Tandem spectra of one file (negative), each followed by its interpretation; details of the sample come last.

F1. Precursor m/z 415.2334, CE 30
pic 59.014 / 1.000 <C2H3O2-> | pic 71.100 / 0.205 | pic 130.161 / 0.229 | pic 346.991 / 0.213
Result: Tentative composition C21H35O8-. Estimated probability 0.89. The spectrum may be mixed. Retention time: 1212 s.

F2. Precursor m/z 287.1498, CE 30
pic 59.014 / 1.000 <C2H3O2-> | pic 185.963 / 0.047 | pic 203.973 / 0.123 | pic 227.973 / 0.149 | pic 228.982 / 0.034
Result: Tentative composition C14H23O6-. Estimated probability 0.57. The spectrum may be mixed. Retention time: 1212 s.

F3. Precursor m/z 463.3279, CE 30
pic 59.014 / 0.910 <C2H3O2-> | pic 61.988 / 0.211 | pic 158.140 / 0.191 | pic 283.264 / 1.000 <C18H35O2-> | pic 403.313 / 0.201
Result: Tentative composition C24H47O8-. Another ion of the same compound would help confirm this. Estimated probability 0.89. The spectrum may be mixed. Retention time: 1212 s.

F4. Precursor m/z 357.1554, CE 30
pic 59.014 / 1.000 <C2H3O2-> | pic 87.009 / 0.426 <C3H3O3-> | pic 126.167 / 0.421 | pic 133.820 / 0.424 | pic 355.248 / 0.458
Result: Composition C17H25O8-; not identified further. A better scan would help confirm this. Estimated probability 0.94. The spectrum may be mixed. Retention time: 1212 s.

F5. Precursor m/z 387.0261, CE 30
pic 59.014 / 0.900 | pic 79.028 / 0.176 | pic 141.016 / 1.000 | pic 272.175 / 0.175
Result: Probably not a sample metabolite as such: salt cluster ion, C10H15O10Na4-. A better scan would help confirm this. Estimated probability 0.81. The spectrum may be mixed. Retention time: 1212 s.

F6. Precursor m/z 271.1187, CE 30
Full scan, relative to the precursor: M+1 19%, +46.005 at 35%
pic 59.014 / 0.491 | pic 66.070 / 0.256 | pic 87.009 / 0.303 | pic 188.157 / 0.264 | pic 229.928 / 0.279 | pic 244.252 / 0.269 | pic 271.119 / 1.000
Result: Composition C13H19O6-; not identified further. A better scan would help confirm this. Retention time: 1213 s.

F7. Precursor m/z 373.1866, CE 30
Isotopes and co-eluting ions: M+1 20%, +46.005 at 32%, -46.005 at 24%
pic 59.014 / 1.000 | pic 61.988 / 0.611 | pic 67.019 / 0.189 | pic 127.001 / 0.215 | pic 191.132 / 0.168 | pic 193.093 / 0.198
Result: Tentative composition C18H29O8-. Much of the strong signal is not assigned to this ion. Retention time: 1213 s.

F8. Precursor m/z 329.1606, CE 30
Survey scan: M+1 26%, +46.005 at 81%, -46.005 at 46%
pic 59.014 / 1.000 <C2H3O2-> | pic 87.009 / 0.365 <C3H3O3-> | pic 329.161 / 0.699 <C16H25O7- (precursor)>
Result: Tentative composition C16H25O7-. Estimated probability 0.68. Retention time: 1213 s.

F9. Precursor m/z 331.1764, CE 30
pic 59.014 / 1.000 <C2H3O2-> | pic 99.045 / 0.139 <C5H7O2-> | pic 113.062 / 0.140 <C6H9O2-> | pic 116.142 / 0.108 | pic 331.178 / 0.266 <C16H27O7- (precursor)>
Result: Composition C16H27O7-; not identified further. A better scan would help confirm this. Estimated probability 0.96. The spectrum may be mixed. Retention time: 1213 s.

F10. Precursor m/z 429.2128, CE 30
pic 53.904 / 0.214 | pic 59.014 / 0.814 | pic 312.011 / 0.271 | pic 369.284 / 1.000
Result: Tentative composition C21H33O9-. Another ion of the same compound would help confirm this. Much of the strong signal is not assigned to this ion. The spectrum may be mixed. Retention time: 1213 s.

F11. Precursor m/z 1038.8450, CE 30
pic 149.807 / 0.201 | pic 182.010 / 0.154 <C7H4NO5-> | pic 281.249 / 1.000 <C18H33O2-> | pic 295.267 / 0.510 | pic 354.710 / 0.193 | pic 477.839 / 0.175 | pic 1038.848 / 0.634 <C61H117NO9P- (precursor)>
Result: Tentative composition C61H117NO9P-. Estimated probability 0.55. Retention time: 1213 s.

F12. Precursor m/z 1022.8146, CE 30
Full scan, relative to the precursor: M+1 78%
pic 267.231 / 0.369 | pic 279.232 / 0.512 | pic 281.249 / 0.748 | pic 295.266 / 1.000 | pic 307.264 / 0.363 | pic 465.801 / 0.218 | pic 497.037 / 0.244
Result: Tentative composition C60H113NO9P-. Retention time: 1214 s.

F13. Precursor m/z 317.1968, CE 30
pic 59.014 / 1.000 <C2H3O2-> | pic 87.009 / 0.170 <C3H3O3-> | pic 99.045 / 0.355 <C5H7O2-> | pic 235.974 / 0.218 | pic 317.201 / 0.183 <C16H29O6- (precursor)>
Result: Tentative composition C16H29O6-. Estimated probability 0.61. The spectrum may be mixed. Retention time: 1214 s.

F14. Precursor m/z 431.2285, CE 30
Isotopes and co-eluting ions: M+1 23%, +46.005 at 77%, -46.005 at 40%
pic 58.007 / 0.341 | pic 59.014 / 1.000 <C2H3O2-> | pic 73.049 / 0.298 | pic 326.111 / 0.277
Result: Composition C21H35O9-; not identified further. A better scan would help confirm this. Estimated probability 0.96. Retention time: 1214 s.

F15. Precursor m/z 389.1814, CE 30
pic 59.014 / 1.000 <C2H3O2->
Result: Tentative composition C18H29O9-. Estimated probability 0.67. The spectrum may be mixed. Retention time: 1214 s.

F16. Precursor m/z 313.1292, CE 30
pic 59.014 / 0.974 <C2H3O2-> | pic 87.009 / 0.412 <C3H3O3-> | pic 91.022 / 1.000 | pic 146.830 / 0.232
Result: Tentative composition C15H21O7-. Another ion of the same compound would help confirm this. Estimated probability 0.81. The spectrum may be mixed. Retention time: 1215 s.

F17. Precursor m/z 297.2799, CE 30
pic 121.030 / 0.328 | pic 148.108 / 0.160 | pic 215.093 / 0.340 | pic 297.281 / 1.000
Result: Composition C19H37O2-; not identified further. A better scan would help confirm this. The spectrum may be mixed. Retention time: 1215 s.

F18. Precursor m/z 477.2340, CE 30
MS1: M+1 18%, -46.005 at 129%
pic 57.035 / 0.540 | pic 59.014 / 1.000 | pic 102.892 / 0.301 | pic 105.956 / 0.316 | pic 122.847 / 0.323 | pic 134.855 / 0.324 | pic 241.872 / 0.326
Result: Tentative composition C22H37O11-. A better scan would help confirm this. Retention time: 1215 s.

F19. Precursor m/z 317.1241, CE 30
pic 57.035 / 0.262 <C3H5O-> | pic 59.014 / 1.000 <C2H3O2-> | pic 87.009 / 0.198 <C3H3O3-> | pic 99.045 / 0.451 <C5H7O2-> | pic 100.908 / 0.164 | pic 113.060 / 0.197 <C6H9O2-> | pic 234.976 / 0.173 | pic 235.974 / 0.184
Result: Composition C14H21O8-; not identified further. A better scan would help confirm this. Estimated probability 0.93. The spectrum may be mixed. Retention time: 1215 s.

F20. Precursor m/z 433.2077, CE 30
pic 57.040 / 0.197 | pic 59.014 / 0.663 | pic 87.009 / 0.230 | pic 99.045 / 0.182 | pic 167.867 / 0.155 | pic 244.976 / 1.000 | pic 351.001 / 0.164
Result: Composition C20H33O10-; not identified further. A better scan would help confirm this. Much of the strong signal is not assigned to this ion. The spectrum may be mixed. Retention time: 1215 s.

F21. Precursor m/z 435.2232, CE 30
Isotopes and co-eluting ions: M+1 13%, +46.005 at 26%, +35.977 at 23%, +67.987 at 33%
pic 59.014 / 0.566 <C2H3O2-> | pic 87.078 / 0.234 | pic 250.101 / 0.274 | pic 255.234 / 1.000 <C16H31O2-> | pic 278.192 / 0.248
Result: Tentative composition C20H35O10-. Another ion of the same compound would help confirm this. Estimated probability 0.79. Retention time: 1215 s.

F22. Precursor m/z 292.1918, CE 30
pic 59.014 / 0.382 <C2H3O2-> | pic 61.988 / 1.000 | pic 78.045 / 0.167 | pic 193.160 / 0.524 <C13H21O-> | pic 194.113 / 0.205 | pic 248.203 / 0.426
Result: Tentative composition C17H26NO3-. A better scan would help confirm this. Estimated probability 0.78. Retention time: 1215 s.

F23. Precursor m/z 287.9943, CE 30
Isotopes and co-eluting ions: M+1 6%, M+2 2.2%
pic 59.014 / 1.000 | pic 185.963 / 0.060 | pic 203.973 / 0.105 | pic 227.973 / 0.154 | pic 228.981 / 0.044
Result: Neutral losses: C2H4O2 to 227.973. Ranked ion formulas (unconfirmed): C8H8N3O5P2- (100% of fragment height); C6H11NO8PS- (90% of fragment height). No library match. Retention time: 1216 s.

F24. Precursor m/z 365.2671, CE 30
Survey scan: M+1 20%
pic 128.832 / 0.096 | pic 145.036 / 0.086 | pic 283.264 / 1.000 <C18H35O2-> | pic 365.268 / 0.250 <C20H38NaO4- (precursor)>
Result: Tentative composition C20H38NaO4-. Another ion of the same compound would help confirm this. Estimated probability 0.66. Retention time: 1216 s.

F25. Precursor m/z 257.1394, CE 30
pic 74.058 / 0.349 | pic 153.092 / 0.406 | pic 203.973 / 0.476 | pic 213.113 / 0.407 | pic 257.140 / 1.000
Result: Composition C13H21O5-; not identified further. A better scan would help confirm this. The spectrum may be mixed. Retention time: 1216 s.

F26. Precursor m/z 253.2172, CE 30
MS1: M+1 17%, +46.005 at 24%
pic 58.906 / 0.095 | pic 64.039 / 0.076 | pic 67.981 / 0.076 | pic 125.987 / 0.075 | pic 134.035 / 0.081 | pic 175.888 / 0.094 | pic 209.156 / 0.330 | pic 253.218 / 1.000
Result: Tentative composition C16H29O2-. Retention time: 1216 s.

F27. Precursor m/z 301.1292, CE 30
pic 59.014 / 0.842 <C2H3O2-> | pic 72.993 / 0.272 <C2HO3-> | pic 121.029 / 1.000 <C7H5O2-> | pic 301.127 / 0.267 <C14H21O7- (precursor)>
Result: Composition C14H21O7-; not identified further. A better scan would help confirm this. Estimated probability 0.95. The spectrum may be mixed. Retention time: 1216 s.

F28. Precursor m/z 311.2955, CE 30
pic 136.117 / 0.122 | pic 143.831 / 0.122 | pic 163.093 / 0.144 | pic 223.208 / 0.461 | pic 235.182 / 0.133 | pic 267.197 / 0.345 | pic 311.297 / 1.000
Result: Tentative composition C20H39O2-. The spectrum may be mixed. Retention time: 1216 s.

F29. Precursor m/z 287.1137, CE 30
pic 59.014 / 1.000 <C2H3O2-> | pic 185.963 / 0.039 | pic 203.973 / 0.116 | pic 227.972 / 0.133 | pic 228.981 / 0.054
Result: Tentative composition C13H19O7-. Estimated probability 0.56. The spectrum may be mixed. Retention time: 1216 s.

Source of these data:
Source: Caenorhabditis elegans
Instrument: Thermo Orbitrap ID-X Tribrid
Sample: medium: NGM plates with OP50, 51 mM NaCl; method: negative mode lipidomics, C18; material: whole worms (day 1 adults); time: day 1 adult; genotype: osm-8(dr170) mutant; chromatography: Reversed phase; Thermo Accucore Vanquish C18+ UHPLC (100 x 2.1mm, 1.5um)
Dataset: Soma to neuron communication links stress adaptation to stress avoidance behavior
